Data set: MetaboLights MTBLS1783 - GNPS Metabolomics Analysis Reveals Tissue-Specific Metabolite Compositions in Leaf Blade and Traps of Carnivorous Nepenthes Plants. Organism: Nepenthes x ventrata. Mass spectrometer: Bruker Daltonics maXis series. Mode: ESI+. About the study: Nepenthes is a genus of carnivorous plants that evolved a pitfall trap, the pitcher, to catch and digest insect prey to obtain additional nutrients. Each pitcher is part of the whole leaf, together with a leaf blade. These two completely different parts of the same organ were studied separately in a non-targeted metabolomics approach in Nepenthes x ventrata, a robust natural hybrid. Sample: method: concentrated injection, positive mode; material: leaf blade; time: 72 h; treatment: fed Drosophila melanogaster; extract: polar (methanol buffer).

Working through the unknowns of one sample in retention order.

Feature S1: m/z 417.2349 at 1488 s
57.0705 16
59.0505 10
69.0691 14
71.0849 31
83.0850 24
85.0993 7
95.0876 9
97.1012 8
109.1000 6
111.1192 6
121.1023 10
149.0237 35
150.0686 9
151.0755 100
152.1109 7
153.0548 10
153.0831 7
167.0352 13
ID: Low-mass fragments fit 153.0548 C8H9O3+, 151.0755 C9H11O2+, 97.1012 C7H13+, 83.0850 C6H11+, 71.0849 C5H11+, 69.0691 C5H9+, 57.0705 C4H9+. No confident formula. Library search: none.

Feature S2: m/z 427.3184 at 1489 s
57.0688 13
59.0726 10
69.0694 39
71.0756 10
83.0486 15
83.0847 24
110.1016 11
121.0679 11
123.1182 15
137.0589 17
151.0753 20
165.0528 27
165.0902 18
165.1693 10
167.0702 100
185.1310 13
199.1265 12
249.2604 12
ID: Tentative composition C28H43O3+. Estimated probability 0.52.
Annotated peaks: m/z 57.0688 C4H9+ | m/z 69.0694 C5H9+ | m/z 83.0486 C5H7O+ | m/z 83.0847 C6H11+ | m/z 137.0589 C8H9O2+ | m/z 151.0753 C9H11O2+ | m/z 165.0902 C10H13O2+ | m/z 167.0702 C9H11O3+

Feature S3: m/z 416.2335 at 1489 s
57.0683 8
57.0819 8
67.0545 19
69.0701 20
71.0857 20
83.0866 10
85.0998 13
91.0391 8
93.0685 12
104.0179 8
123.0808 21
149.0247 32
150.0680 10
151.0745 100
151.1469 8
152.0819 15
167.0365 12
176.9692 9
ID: Low-mass fragments fit 123.0808 C8H11O+, 91.0391 C3H7O3+, 71.0857 C5H11+, 69.0701 C5H9+, 67.0545 C5H7+. No confident formula. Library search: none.

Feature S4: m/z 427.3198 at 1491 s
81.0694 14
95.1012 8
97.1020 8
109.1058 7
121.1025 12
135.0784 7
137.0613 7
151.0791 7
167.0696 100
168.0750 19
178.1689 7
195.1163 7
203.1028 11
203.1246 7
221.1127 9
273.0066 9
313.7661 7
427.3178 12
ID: Tentative composition C28H43O3+. Likely class: Prenol lipids. Estimated probability 0.86.
Annotated peaks: m/z 81.0694 C6H9+ | m/z 167.0696 C9H11O3+ | m/z 195.1163 C15H15+ | m/z 427.3178 C28H43O3+ precursor

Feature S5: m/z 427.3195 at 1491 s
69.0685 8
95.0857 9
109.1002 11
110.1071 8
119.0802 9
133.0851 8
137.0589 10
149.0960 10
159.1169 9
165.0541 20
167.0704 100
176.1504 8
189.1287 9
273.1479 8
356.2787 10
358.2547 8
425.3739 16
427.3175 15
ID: Tentative composition C28H43O3+. Likely class: Prenol lipids. Estimated probability 0.83.
Ranked candidates for C28H42O3 [M+H]+: CC(C)=CCCC(C)=CCCC(C)=CCCC1(C)CCc2cc(OO)c(C)c(C)c2O1, p=4% | CC(C)=CCCC(C)=CCCC(C)=CCCC1(C)CCc2c(C)c(C)c(O)c(O)c2O1, p=4% | CC(C)=CCCC(C)=CCCC(C)=CCCC1(C)CCc2c(C)c(OO)cc(C)c2O1, p=3% | not listed, p=89%
Annotated peaks: m/z 95.0857 C7H11+ | m/z 109.1002 C8H13+ | m/z 137.0589 C8H9O2+ | m/z 149.0960 C10H13O+ | m/z 159.1169 C12H15+ | m/z 165.0541 C9H9O3+ | m/z 167.0704 C9H11O3+ | m/z 273.1479 C17H21O3+ | m/z 427.3175 C28H43O3+ precursor

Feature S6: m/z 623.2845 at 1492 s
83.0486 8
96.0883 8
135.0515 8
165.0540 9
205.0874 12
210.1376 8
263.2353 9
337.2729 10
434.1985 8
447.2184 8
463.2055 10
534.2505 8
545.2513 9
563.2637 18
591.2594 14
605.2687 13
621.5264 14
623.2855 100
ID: Tentative composition C36H39N4O6+. Likely class: Tetrapyrroles and derivatives. Estimated probability 0.57.
Annotated peaks: m/z 83.0486 C5H7O+ | m/z 165.0540 C9H9O3+ | m/z 205.0874 C15H11N+• | m/z 434.1985 C29H26N2O2+• | m/z 534.2505 C34H34N2O4+• | m/z 563.2637 C34H35N4O4+ (C2H4O2 lost) | m/z 591.2594 C35H35N4O5+ (CH4O lost) | m/z 623.2855 C36H39N4O6+ precursor

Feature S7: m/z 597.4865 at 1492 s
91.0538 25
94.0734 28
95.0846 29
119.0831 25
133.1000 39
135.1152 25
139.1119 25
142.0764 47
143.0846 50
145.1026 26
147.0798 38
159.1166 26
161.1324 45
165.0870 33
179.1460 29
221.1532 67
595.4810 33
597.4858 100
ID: Tentative composition C39H65O4+.

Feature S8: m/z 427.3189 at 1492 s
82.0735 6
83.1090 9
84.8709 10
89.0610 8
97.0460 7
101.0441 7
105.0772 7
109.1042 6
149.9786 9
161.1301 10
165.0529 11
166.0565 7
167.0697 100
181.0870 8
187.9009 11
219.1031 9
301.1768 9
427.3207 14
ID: Tentative composition C28H43O3+. Estimated probability 0.59.
Annotated peaks: m/z 167.0697 C9H11O3+ | m/z 427.3207 C28H43O3+ precursor

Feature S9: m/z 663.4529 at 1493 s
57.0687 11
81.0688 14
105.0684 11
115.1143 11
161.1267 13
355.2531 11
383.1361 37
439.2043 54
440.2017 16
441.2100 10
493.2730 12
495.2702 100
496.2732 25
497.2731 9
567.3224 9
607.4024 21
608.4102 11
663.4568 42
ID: C42H64O4P+; most likely C42H63O4P as [M+H]+. No structure assigned.

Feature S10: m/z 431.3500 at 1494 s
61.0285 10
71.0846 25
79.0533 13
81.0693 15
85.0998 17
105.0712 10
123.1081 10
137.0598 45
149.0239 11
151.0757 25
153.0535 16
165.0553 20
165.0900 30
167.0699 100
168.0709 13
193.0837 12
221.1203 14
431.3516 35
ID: Tentative composition C28H47O3+. Estimated probability 0.88.
Annotated peaks: m/z 61.0285 C2H5O2+ | m/z 71.0846 C5H11+ | m/z 79.0533 C6H7+ | m/z 81.0693 C6H9+ | m/z 137.0598 C8H9O2+ | m/z 149.0239 C8H5O3+ | m/z 151.0757 C9H11O2+ | m/z 153.0535 C8H9O3+ | m/z 165.0900 C10H13O2+ | m/z 167.0699 C9H11O3+ | m/z 431.3516 C28H47O3+ precursor

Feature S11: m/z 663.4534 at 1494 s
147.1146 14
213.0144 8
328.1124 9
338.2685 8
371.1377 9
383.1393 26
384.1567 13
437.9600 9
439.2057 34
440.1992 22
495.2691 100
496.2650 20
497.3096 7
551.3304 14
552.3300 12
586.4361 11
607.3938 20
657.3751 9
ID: Tentative composition C42H64O4P+.

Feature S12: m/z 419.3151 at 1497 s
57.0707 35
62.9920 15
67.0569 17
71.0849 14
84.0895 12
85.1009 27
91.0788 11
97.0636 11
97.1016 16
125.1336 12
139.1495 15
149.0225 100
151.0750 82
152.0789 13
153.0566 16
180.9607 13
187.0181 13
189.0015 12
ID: Tentative composition C26H43O4+. Estimated probability 0.68.
Ranked candidates for C26H42O4 [M+H]+: Diisononyl phthalate, CC(C)CCCCCCOC(=O)c1ccccc1C(=O)OCCCCCCC(C)C, p=22% | bis(4,5-dimethylheptyl) benzene-1,2-dicarboxylate, CCC(C)C(C)CCCOC(=O)c1ccccc1C(=O)OCCCC(C)C(C)CC, p=6% | bis(2,6-dimethylheptan-2-yl) benzene-1,2-dicarboxylate, CC(C)CCCC(C)(C)OC(=O)c1ccccc1C(=O)OC(C)(C)CCCC(C)C, p=3% | not listed, p=69%
Annotated peaks: m/z 71.0849 C5H11+ | m/z 85.1009 C6H13+ | m/z 97.0636 C6H9O+ | m/z 97.1016 C7H13+ | m/z 149.0225 C8H5O3+ | m/z 151.0750 C9H11O2+

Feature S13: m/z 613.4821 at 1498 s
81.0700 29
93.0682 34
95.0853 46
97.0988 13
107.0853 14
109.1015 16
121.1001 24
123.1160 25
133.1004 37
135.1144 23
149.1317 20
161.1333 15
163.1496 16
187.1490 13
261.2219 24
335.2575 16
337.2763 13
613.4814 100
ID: C39H65O5+; most likely C39H64O5 as [M+H]+. No structure assigned. Estimated probability 0.90.
Annotated peaks: m/z 81.0700 C6H9+ | m/z 95.0853 C7H11+ | m/z 107.0853 C8H11+ | m/z 109.1015 C8H13+ | m/z 121.1001 C9H13+ | m/z 123.1160 C9H15+ | m/z 133.1004 C10H13+ | m/z 149.1317 C11H17+ | m/z 335.2575 C21H35O3+ | m/z 613.4814 C39H65O5+ precursor

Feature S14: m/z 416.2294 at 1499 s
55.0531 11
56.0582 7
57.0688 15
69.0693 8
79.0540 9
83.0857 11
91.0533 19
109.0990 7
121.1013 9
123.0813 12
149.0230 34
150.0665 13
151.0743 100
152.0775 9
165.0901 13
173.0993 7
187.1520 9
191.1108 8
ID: Low-mass fragments fit 121.1013 C9H13+, 91.0533 C7H7+, 83.0857 C6H11+, 79.0540 C6H7+, 69.0693 C5H9+. Commonly read as 91.0533 (benzyl or tropylium), though other structures fit. No confident formula. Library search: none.

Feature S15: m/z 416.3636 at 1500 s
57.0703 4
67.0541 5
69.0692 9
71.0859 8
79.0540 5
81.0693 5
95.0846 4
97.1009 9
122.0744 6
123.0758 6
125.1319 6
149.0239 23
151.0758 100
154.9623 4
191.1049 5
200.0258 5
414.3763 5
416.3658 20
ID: Low-mass fragments fit 125.1319 C9H17+, 97.1009 C7H13+, 71.0859 C5H11+, 69.0692 C5H9+, 67.0541 C5H7+. No confident formula. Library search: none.
